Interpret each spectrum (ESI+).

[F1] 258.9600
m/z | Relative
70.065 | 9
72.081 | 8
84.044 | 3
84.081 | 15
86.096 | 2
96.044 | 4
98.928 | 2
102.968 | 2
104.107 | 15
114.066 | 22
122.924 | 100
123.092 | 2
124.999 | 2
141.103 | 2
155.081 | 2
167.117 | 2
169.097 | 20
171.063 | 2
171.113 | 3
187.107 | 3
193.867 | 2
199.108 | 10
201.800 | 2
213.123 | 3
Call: Not annotated. Eluted at 0.3 min.

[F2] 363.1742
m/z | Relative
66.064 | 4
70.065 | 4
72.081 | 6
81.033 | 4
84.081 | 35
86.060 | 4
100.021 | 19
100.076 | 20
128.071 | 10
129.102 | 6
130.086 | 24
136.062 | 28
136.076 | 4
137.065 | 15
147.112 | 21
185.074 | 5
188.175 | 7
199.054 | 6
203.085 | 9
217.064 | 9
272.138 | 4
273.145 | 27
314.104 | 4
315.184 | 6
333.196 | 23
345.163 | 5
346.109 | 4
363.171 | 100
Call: Mass differences fit H2O to 345.163. Fragments with one fitting formula: 147.112 C6H15N2O2+, 136.062 C5H6N5+, 130.086 C6H12NO2+, 128.071 C6H10NO2+, 100.076 C5H10NO+, 86.060 C4H8NO+, 84.081 C5H10N+, 81.033 C5H5O+, 72.081 C4H10N+, 70.065 C4H8N+. Commonly read as 136.062 (protonated adenine), 84.081 (lysine or pipecolate immonium), though other structures fit. Eluted at 0.3 min.

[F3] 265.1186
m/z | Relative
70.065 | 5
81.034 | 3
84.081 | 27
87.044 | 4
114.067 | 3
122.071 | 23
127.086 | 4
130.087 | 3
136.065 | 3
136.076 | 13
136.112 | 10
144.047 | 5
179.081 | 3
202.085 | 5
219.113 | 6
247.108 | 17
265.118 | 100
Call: Mass differences fit H2O to 247.108, CH2O2 to 219.113, C5H7NO3 to 136.076. Fragments with one fitting formula: 136.112 C9H14N+, 136.076 C8H10NO+, 130.087 C6H12NO2+, 127.086 C6H11N2O+, 122.071 C6H8N3+, 87.044 C4H7O2+, 84.081 C5H10N+, 81.034 C5H5O+, 70.065 C4H8N+. Commonly read as 136.076 (tyrosine immonium), 84.081 (lysine or pipecolate immonium), 70.065 (proline immonium), though other structures fit. Eluted at 0.5 min.

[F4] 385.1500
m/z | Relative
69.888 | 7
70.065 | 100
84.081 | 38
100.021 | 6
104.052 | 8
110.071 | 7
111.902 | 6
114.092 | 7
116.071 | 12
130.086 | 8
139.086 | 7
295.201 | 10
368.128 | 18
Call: Fragments with one fitting formula: 130.086 C6H12NO2+, 116.071 C5H10NO2+, 110.071 C5H8N3+, 84.081 C5H10N+, 70.065 C4H8N+. Commonly read as 84.081 (lysine or pipecolate immonium), 70.065 (proline immonium), though other structures fit. Tentative formulas, best first: C19H21N4O5+, score 0.27. Eluted at 0.5 min.

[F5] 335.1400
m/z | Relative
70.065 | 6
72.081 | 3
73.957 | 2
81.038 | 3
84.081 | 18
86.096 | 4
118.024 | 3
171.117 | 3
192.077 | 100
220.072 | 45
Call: Fragments with one fitting formula: 84.081 C5H10N+, 70.065 C4H8N+. Commonly read as 84.081 (lysine or pipecolate immonium), though other structures fit. Eluted at 0.6 min.

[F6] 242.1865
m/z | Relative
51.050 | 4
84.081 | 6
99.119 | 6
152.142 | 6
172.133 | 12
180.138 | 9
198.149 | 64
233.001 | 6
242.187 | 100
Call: Fragments with one fitting formula: 172.133 C9H18NO2+, 84.081 C5H10N+. Tentative formulas, best first: C12H24N3O2+, score 0.09. Eluted at 2.1 min.

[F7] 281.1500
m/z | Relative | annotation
53.059 | 4 | 
54.972 | 4 | 
81.911 | 4 | 
84.081 | 5 | C5H10N+
147.092 | 25 | C9H11N2+
147.960 | 5 | 
235.145 | 5 | 
281.149 | 100 | C14H21N2O4+ precursor
Call: Ion formula probably C14H21N2O4+. A better scan would help confirm this. Eluted at 2.2 min.

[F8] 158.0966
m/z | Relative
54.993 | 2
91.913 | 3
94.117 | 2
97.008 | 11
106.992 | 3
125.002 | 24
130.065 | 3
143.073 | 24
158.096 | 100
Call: Ion formula C11H12N+; adduct and structure open. Eluted at 2.3 min.

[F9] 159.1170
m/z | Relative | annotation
63.023 | 2 | C5H3+
117.070 | 5 | C9H9+
118.065 | 17 | 
119.086 | 3 | C9H11+
131.085 | 16 | C10H11+
144.094 | 8 | C11H12+•
159.117 | 100 | C12H15+ precursor
Call: Ion formula probably C12H15+. Eluted at 2.4 min.

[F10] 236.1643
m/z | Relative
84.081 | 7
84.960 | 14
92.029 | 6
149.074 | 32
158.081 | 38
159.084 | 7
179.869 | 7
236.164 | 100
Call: Ion formula C14H22NO2+; adduct and structure open. A better scan would help confirm this. Eluted at 2.4 min.

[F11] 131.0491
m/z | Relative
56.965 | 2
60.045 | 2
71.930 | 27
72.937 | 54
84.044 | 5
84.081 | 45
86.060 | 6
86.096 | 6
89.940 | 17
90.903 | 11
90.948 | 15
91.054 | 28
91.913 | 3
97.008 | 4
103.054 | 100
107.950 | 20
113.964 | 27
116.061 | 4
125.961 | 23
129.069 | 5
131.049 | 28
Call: Mass differences fit CO to 103.054. Fragments with one fitting formula: 103.054 C8H7+, 91.054 C7H7+, 84.081 C5H10N+. Commonly read as 91.054 (benzyl or tropylium), 84.081 (lysine or pipecolate immonium), though other structures fit. Eluted at 2.6 min.

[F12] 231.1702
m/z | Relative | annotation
72.081 | 100 | C4H10N+
84.081 | 8 | C5H10N+
86.097 | 12 | C5H12N+
92.907 | 5 | 
168.811 | 6 | 
185.132 | 13 | 
Call: Likely formula C11H22N2O3 ([M+H]+, ion C11H23N2O3+). Class: Carboxylic acids and derivatives. Eluted at 2.7 min.
Candidates for C11H22N2O3 [M+H]+, with the chance of each: Valylleucine, CC(C)CC(NC(=O)C(N)C(C)C)C(=O)O (7%); ValylIsoleucine, CCC(C)C(NC(=O)C(N)C(C)C)C(=O)O (4%); something else (89%)

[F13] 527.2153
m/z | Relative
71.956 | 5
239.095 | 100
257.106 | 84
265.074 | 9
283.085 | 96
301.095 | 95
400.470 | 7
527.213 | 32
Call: Tentative formulas, best first: C22H39O12S+, score 0.09. Eluted at 2.7 min.

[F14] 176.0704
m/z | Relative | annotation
50.989 | 1 | 
81.913 | 1 | 
91.054 | 3 | 
91.910 | 2 | 
105.070 | 2 | 
119.085 | 4 | 
130.065 | 100 | C9H8N+ indolylmethyl (quinolinium)
133.023 | 2 | 
133.101 | 3 | 
149.060 | 2 | 
176.070 | 20 | C10H10NO2+ precursor
Call: [M+H]+ of C10H9NO2, probably Indole-3-acetic acid, O=C(O)Cc1c[nH]c2ccccc12. Class: Indoles and derivatives. Eluted at 3.2 min.
Candidates for C10H9NO2 [M+H]+, with the chance of each: Indole-3-acetic acid, O=C(O)Cc1c[nH]c2ccccc12 (76%); something else (24%)

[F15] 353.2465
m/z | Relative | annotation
58.066 | 17 | 
83.086 | 4 | C6H11+
93.070 | 4 | C7H9+
95.085 | 6 | C7H11+
105.070 | 5 | C8H9+
107.085 | 4 | C8H11+
109.101 | 6 | C8H13+
129.069 | 3 | C10H9+
130.065 | 18 | 
133.101 | 4 | C10H13+
145.102 | 4 | C11H13+
147.117 | 3 | C11H15+
157.102 | 4 | C12H13+
159.116 | 6 | C12H15+
161.133 | 5 | C12H17+
173.132 | 4 | C13H17+
185.133 | 5 | C14H17+
211.148 | 12 | C16H19+
214.052 | 3 | 
229.122 | 11 | C15H17O2+
252.186 | 5 | C19H24+•
253.195 | 6 | C19H25+
271.170 | 4 | C18H23O2+
282.148 | 11 | 
301.978 | 4 | 
317.226 | 4 | C24H29+
335.235 | 21 | 
353.248 | 100 | C24H33O2+ precursor
Call: Ion formula probably C24H33O2+. Eluted at 3.6 min.

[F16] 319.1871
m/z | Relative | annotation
81.070 | 6 | C6H9+
91.054 | 6 | C7H7+
93.070 | 9 | C7H9+
95.085 | 10 | C7H11+
107.085 | 11 | C8H11+
109.101 | 8 | C8H13+
121.101 | 12 | C9H13+
133.101 | 8 | C10H13+
135.116 | 8 | C10H15+
147.118 | 6 | C11H15+
149.133 | 8 | C11H17+
160.119 | 7 | 
163.148 | 37 | C12H19+
179.106 | 6 | C11H15O2+
241.964 | 7 | 
301.182 | 12 | 
319.188 | 100 | C17H28NaO4+ precursor
Call: Ion formula probably C17H28NaO4+. Another ion of the same compound would help confirm this. Eluted at 3.8 min.

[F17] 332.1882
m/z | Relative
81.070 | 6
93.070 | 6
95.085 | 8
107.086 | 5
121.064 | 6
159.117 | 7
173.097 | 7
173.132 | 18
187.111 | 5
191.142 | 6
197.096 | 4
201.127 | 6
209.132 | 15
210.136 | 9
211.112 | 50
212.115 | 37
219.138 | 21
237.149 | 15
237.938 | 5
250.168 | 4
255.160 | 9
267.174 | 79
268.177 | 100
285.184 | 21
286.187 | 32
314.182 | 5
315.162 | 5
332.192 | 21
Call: Ion formula probably C16H30NO4S+. A better scan would help confirm this. Much of the strong signal is not assigned to this ion. Eluted at 3.8 min.

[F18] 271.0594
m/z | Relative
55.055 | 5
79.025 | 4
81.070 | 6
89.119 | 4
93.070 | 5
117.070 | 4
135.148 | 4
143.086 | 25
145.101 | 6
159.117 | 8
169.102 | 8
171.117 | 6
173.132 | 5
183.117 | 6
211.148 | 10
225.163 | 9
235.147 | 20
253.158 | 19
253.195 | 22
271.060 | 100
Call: Ion formula C15H11O5+; adduct and structure open. A better scan would help confirm this. Eluted at 4.2 min.

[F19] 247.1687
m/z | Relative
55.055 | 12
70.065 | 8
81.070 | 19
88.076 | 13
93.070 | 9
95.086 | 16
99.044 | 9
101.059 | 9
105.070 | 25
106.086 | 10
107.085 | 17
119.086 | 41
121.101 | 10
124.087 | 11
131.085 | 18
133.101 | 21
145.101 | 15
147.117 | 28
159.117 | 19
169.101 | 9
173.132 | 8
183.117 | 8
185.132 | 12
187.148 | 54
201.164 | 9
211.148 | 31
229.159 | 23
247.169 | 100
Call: Mass differences fit H2O to 229.159, 2 H2O to 211.148, CH2O2 to 201.164, C2H4O2 to 187.148. Fragments with one fitting formula: 173.132 C13H17+, 159.117 C12H15+, 147.117 C11H15+, 145.101 C11H13+, 133.101 C10H13+, 131.085 C10H11+, 121.101 C9H13+, 119.086 C9H11+, 107.085 C8H11+, 105.070 C8H9+, 101.059 C5H9O2+, 99.044 C5H7O2+, 95.086 C7H11+, 93.070 C7H9+, 81.070 C6H9+, 70.065 C4H8N+, 55.055 C4H7+. Commonly read as 70.065 (proline immonium), though other structures fit. Eluted at 4.3 min.

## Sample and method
Organism or sample type: Mus musculus
Acquired on: Q Exactive
Sample metadata: method: C18 reverse phase, positive mode, Q Exactive; setting: chronic disruption of rhythms; material: feces; strain: C57BL/6N; latitude and longitude as deposited: 40.10 N, 107.25 W; treatment: vehicle (borate-buffered saline); social defeat: SD; time: day -1
Data set: ONR Primary - Stool
